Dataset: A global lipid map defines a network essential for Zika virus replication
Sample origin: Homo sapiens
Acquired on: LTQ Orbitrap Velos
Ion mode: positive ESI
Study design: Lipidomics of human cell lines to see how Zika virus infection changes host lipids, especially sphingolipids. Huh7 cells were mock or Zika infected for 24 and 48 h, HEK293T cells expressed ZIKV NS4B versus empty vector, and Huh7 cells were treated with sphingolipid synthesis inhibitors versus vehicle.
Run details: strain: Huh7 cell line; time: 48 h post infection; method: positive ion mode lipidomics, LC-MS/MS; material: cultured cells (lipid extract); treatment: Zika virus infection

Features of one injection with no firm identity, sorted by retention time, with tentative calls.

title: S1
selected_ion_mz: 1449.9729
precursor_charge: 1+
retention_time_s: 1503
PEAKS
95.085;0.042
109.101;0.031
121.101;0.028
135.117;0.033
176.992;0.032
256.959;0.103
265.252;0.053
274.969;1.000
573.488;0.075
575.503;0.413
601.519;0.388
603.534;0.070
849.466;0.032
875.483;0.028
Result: Ion formula probably C79H144NaO17P2+. (p = 0.64).
Peak formulas, by exact mass: 95.085 = C7H11+; 256.959 = C3H8NaO8P2+; 265.252 = C18H33O+; 274.969 = C3H10NaO9P2+

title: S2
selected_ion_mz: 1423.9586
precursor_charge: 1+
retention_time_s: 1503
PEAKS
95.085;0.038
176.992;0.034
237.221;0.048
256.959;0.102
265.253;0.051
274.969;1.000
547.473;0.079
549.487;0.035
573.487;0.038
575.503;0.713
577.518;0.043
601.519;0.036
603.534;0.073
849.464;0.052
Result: A weak lead: CL 68:4, C77H142O17P2, [M+Na]+. (p = 0.53).
Peak formulas, by exact mass: 237.221 = C16H29O+; 256.959 = C3H8NaO8P2+; 265.253 = C18H33O+; 274.969 = C3H10NaO9P2+

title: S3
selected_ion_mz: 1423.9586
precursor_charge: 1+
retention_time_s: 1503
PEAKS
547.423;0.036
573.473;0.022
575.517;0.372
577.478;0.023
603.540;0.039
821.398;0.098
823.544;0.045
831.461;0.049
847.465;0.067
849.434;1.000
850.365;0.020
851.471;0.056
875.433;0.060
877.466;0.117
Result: Ion formula probably C77H142NaO17P2+. This scan alone may not settle the call. Some main peaks are unassigned, so the spectrum may be mixed.

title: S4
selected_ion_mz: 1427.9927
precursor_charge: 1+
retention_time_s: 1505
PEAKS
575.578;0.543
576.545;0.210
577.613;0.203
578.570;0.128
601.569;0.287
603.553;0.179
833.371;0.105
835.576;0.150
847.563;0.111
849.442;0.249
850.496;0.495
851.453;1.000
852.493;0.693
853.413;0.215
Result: Ion formula probably C79H145O17P2+. Another ion of the same compound would help confirm this. Some main peaks are unassigned, so the spectrum may be mixed.

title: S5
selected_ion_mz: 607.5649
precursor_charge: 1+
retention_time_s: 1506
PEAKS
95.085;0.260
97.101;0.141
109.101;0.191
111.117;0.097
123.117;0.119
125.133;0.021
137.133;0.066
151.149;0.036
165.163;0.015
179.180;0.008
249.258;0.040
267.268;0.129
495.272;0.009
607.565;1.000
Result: Composition C39H75O4+; not identified further. Class: Glycerolipids. (p = 1.00).
Peak formulas, by exact mass: 95.085 = C7H11+; 97.101 = C7H13+; 109.101 = C8H13+; 111.117 = C8H15+; 123.117 = C9H15+; 125.133 = C9H17+; 137.133 = C10H17+; 151.149 = C11H19+; 249.258 = C18H33+; 267.268 = C18H35O+; 607.565 = C39H75O4+ precursor

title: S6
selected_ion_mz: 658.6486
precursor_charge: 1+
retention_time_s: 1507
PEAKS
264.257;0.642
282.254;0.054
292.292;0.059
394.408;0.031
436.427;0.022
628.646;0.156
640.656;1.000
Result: Composition C44H84NO2+; not identified further. This scan alone may not settle the call. Some main peaks are unassigned, so the spectrum may be mixed.

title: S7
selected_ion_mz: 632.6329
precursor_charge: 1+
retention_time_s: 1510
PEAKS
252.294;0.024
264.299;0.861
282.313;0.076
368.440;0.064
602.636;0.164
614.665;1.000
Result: Composition C42H82NO2+; not identified further. This scan alone may not settle the call. Some main peaks are unassigned, so the spectrum may be mixed.

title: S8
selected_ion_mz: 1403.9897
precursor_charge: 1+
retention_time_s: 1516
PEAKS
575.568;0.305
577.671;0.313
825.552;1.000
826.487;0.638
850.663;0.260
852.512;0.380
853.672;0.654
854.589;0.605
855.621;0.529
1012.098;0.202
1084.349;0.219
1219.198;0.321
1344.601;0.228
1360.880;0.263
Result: Ion formula probably C77H145O17P2+. Another ion of the same compound would help confirm this. Some main peaks are unassigned, so the spectrum may be mixed.
